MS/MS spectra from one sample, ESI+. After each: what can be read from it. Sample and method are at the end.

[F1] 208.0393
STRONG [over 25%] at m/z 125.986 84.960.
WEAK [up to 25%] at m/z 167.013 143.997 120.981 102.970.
Probably not a sample metabolite as such: calcium adduct ion, CaC7H10N3O2+. Estimated probability 0.80. RT = 4.6 min

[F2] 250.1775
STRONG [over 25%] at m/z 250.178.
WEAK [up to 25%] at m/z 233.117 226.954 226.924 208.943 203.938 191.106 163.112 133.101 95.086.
Ion formula C13H25NNaO2+; adduct and structure open. This ion alone may not settle the call. RT = 4.6 min

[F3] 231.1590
STRONG [over 25%] at m/z 231.160 [C12H23O4+ (precursor)] 167.143 [C11H19O+] 149.132 [C11H17+] 105.963 93.070 [C7H9+] 83.086 [C6H11+] 81.070 [C6H9+] 69.070 [C5H9+].
WEAK [up to 25%] at m/z 107.085 [C8H11+] 95.085 [C7H11+].
Tentatively Dodecanedioic acid, O=C(O)CCCCCCCCCCC(=O)O or a related isomer (C12H22O4, [M+H]+). Likely class: Fatty Acyls. Estimated probability 0.58. RT = 4.5 min.
Possible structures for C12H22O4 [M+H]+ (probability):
  Dodecanedioic acid, O=C(O)CCCCCCCCCCC(=O)O 0.58
  3,8-dimethyldecanedioic acid, CC(CCCCC(C)CC(=O)O)CC(=O)O 0.03
  something else 0.39

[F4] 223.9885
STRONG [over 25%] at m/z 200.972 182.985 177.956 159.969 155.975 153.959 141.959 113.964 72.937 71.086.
Likely inorganic or metal-containing ion. Estimated probability 0.80. RT = 4.6 min

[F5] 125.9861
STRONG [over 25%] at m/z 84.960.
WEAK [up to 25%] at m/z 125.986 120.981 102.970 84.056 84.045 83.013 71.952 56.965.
Probably not a sample metabolite as such: calcium adduct ion, CaC3H4NO2+. Estimated probability 0.65. RT = 4.5 min

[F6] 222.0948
STRONG [over 25%] at m/z 222.095 [C12H16NOS+ (precursor)] 179.040 [C9H9NOS+•].
WEAK [up to 25%] at m/z 199.996 189.115 [C12H15NO+•] 180.048 [C9H10NOS+] 176.981 176.059 174.091 [C11H12NO+] 139.924 98.975.
Ion formula probably C12H16NOS+. The call may need more than this one scan. Estimated probability 0.83. RT = 4.6 min

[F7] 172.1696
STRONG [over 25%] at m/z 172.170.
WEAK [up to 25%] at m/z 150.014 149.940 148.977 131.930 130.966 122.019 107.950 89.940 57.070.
Tentatively N,N-Dimethyloctanamide, CCCCCCCC(=O)N(C)C (C10H21NO, [M+H]+). RT = 4.6 min

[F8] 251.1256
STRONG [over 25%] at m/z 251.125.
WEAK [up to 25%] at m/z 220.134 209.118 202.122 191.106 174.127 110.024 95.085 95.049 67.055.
Ion formula C12H20NaO4+; adduct and structure open. This scan alone may not settle the call. RT = 4.5 min

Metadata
Species: Mus musculus
Mass spectrometer: Q Exactive
Strain: C57BL/6N
Extract: methanol-water (4:1)
Method: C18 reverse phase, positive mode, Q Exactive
Material: serum
Treatment: sleep deprivation
Data set: ONR Primary - plasma
Keywords: sleep, GNPS, plasma, metabolomics
